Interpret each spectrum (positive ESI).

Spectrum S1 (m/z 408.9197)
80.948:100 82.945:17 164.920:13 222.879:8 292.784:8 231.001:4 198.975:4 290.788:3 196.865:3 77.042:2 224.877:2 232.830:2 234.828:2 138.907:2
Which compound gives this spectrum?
Likely inorganic or metal-containing ion. RT = 0.6 min

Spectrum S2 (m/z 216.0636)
184.097:100 140.071:77[C7H10NO2+] 84.081:75[C5H10N+] 86.097:68[C5H12N+] 110.060:63[C6H8NO+] 98.060:59[C5H8NO+] 156.102:54 198.113:54 142.087:47[C7H12NO2+] 110.072:42 124.076:42[C7H10NO+] 120.081:40 97.065:38[C6H9O+] 138.092:38
Identity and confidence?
C7H15KNO4+; most likely C7H15NO4 as [M+K]+. No structure assigned. This ion alone may not settle the call. RT = 0.6 min

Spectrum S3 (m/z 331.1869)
331.189:100[C15H27N2O6+ precursor] 284.137:19[C13H20N2O5+•] 252.111:18[C12H16N2O4+•] 225.124:10[C11H17N2O3+] 186.101:8 257.114:7[C11H17N2O5+] 253.119:6[C12H17N2O4+] 316.163:6[C14H24N2O6+•] 224.116:4[C11H16N2O3+•] 127.032:3 285.146:3[C13H21N2O5+] 244.118:3[C11H18NO5+] 212.093:2[C10H14NO4+] 197.092:2[C9H13N2O3+]
What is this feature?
C15H27N2O6+; most likely C15H26N2O6 as [M+H]+. No structure assigned. RT = 0.7 min.
Possible structures for C15H26N2O6 [M+H]+ (probability): CN=C1CC(O)(CO)CC(NC(C(=O)OC)C(C)OC)=C1OC (in silico), p=0.11 | not listed, p=0.89

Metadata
Source given for the study: environmental samples
MS platform: Q Exactive
Extract: solid-phase extraction (PPL)
Material: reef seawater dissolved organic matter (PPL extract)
Setting: coral reef, Moorea
Title: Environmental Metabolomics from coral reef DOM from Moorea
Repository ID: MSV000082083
